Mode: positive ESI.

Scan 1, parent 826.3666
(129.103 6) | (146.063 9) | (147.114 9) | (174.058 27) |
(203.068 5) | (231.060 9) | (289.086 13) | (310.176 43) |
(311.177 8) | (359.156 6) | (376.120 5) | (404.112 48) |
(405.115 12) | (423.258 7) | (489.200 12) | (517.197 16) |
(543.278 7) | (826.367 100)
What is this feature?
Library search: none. No confident formula. Elutes at 3.7 min.

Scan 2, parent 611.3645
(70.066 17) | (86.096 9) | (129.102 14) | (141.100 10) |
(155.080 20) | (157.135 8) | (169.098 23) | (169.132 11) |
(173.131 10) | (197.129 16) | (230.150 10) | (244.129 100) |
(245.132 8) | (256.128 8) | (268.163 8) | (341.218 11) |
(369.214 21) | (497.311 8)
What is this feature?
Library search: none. No confident formula. Fragments with one fitting formula: 86.096 C5H12N+, 70.066 C4H8N+. Elutes at 3.8 min.

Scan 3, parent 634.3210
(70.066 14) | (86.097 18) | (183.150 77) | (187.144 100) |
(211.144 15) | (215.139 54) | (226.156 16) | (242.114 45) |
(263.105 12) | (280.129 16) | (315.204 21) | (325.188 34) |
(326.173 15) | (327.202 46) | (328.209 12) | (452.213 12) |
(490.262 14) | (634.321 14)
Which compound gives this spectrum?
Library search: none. No confident formula. Fragments with one fitting formula: 86.097 C5H12N+, 70.066 C4H8N+. Elutes at 3.9 min.

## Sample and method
Source given for the study: food metagenome
MS platform: maXis
Material: food and beverage
Method: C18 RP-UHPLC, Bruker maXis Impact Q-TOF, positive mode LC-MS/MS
Extract: ethanol
Data set: Global Foodomics dataset 3500
Keywords: food
